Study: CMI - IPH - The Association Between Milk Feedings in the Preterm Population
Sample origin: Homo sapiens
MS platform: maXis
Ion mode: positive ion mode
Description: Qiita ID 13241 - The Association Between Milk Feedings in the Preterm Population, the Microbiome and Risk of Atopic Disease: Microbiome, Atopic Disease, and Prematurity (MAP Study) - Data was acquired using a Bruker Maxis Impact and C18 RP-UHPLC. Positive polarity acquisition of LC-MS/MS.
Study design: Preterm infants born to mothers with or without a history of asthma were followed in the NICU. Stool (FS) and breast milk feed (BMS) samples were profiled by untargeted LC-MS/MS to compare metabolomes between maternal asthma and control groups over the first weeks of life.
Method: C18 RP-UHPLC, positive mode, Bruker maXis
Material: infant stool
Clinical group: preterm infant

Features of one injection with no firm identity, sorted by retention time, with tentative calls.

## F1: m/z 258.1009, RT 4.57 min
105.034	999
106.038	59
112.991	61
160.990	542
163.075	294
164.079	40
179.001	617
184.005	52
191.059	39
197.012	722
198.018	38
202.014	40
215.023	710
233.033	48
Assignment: Reads as calcium adduct ion (CaC10H20NO4+).

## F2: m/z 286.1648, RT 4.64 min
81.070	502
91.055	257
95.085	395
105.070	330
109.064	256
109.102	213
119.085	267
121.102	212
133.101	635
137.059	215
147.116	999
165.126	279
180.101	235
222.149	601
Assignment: Assigned ions: 222.149 C13H20NO2+, 147.116 C11H15+, 133.101 C10H13+, 105.070 C8H9+, 95.085 C7H11+, 81.070 C6H9+. Tentatively the lipid FA 12:2;O2 amide of glycine (C14H23NO5, [M+H]+).

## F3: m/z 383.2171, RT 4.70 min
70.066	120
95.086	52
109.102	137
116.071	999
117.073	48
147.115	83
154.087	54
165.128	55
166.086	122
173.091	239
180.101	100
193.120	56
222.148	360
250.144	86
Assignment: Fragments: 222.148 C13H20NO2+, 173.091 C7H13N2O3+, 116.071 C5H10NO2+, 109.102 C8H13+. Likely formula C19H30N2O6 ([M+H]+, ion C19H31N2O6+). Likely class: Carboxylic acids and derivatives.

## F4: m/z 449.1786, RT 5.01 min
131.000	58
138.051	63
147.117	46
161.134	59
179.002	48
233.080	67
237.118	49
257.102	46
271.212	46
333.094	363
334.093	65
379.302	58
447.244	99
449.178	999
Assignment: Ion formula probably C21H30NaO9+. This scan alone may not settle the call.

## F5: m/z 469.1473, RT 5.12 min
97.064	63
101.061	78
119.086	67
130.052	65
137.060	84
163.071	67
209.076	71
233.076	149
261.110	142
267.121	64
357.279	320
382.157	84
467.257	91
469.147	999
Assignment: Ion formula probably C23H26NaO9+. This ion alone may not settle the call.

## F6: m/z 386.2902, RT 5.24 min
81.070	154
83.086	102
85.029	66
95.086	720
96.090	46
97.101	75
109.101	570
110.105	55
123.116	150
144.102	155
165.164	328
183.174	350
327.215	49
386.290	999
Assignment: Main product ions: 183.174 C12H23O+, 165.164 C12H21+, 144.102 C7H14NO2+, 109.101 C8H13+, 95.086 C7H11+, 81.070 C6H9+. Likely formula C21H39NO5 ([M+H]+, ion C21H40NO5+).

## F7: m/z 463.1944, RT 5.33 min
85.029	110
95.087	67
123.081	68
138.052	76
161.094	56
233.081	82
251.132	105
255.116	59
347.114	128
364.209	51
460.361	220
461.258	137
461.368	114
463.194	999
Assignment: Ion formula probably C22H32NaO9+. This scan alone may not settle the call.

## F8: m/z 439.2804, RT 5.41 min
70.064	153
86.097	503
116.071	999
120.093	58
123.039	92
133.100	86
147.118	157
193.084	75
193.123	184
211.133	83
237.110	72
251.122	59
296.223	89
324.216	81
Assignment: Fragment formulas: 193.123 C12H17O2+, 116.071 C5H10NO2+, 86.097 C5H12N+. Ion formula probably C23H39N2O6+.
Possible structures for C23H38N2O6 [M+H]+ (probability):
CCC(C)C(NC(=O)CC1CCC(=O)C1CCCCCO)C(=O)N1CCCC1C(=O)O (in silico): 17%
something else: 83%

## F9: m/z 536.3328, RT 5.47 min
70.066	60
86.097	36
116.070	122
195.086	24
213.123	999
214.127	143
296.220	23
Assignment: Main product ions: 213.123 C10H17N2O3+, 116.070 C5H10NO2+, 70.066 C4H8N+. Ion formula probably C28H46N3O7+.

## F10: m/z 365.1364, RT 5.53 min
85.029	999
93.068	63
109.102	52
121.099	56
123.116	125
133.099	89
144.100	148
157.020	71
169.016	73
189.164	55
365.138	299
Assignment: [M+Na]+ of C20H22O5; a weak lead is Di(propylene glycol) dibenzoate, CC(COCC(C)OC(=O)c1ccccc1)OC(=O)c1ccccc1 or something close to it. This ion alone may not settle the call.

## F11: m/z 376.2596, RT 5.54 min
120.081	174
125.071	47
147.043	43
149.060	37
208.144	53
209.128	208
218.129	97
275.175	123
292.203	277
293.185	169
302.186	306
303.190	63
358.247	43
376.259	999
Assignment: [M+H]+ of C21H33N3O3; best candidate, uncertain: CC(C)(C)C(=O)Nc1cc(NC(=O)C(C)(C)C)cc(NC(=O)C(C)(C)C)c1.
Possible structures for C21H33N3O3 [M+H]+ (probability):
CC(C)(C)C(=O)Nc1cc(NC(=O)C(C)(C)C)cc(NC(=O)C(C)(C)C)c1: 56%
CC(=O)C(C)(C)Nc1cc(NC(C)(C)C(C)=O)cc(NC(C)(C)C(C)=O)c1: 3%
something else: 41%

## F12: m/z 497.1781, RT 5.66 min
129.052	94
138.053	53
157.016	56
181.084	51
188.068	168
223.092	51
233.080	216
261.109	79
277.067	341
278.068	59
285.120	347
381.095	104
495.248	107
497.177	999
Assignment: Ion formula C25H30NaO9+; adduct and structure open. This scan alone may not settle the call.

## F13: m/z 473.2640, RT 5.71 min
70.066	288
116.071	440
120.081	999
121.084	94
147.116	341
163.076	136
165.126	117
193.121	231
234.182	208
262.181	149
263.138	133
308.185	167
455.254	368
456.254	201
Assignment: Main product ions: 455.254 C26H35N2O5+, 120.081 C8H10N+, 116.071 C5H10NO2+. Likely formula C26H36N2O6 ([M+H]+, ion C26H37N2O6+).

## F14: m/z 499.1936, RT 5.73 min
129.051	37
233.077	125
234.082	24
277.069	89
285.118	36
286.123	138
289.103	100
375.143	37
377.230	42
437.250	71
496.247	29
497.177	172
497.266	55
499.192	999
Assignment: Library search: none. Formula: undetermined.

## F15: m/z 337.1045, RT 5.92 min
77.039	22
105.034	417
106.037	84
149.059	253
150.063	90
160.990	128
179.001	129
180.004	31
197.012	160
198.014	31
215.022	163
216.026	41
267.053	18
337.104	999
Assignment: Fragments: 149.059 C9H9O2+, 105.034 C7H5O+, 77.039 C6H5+. Likely Diethylene glycol dibenzoate, O=C(OCCOCCOC(=O)c1ccccc1)c1ccccc1 (C18H18O5, [M+Na]+).
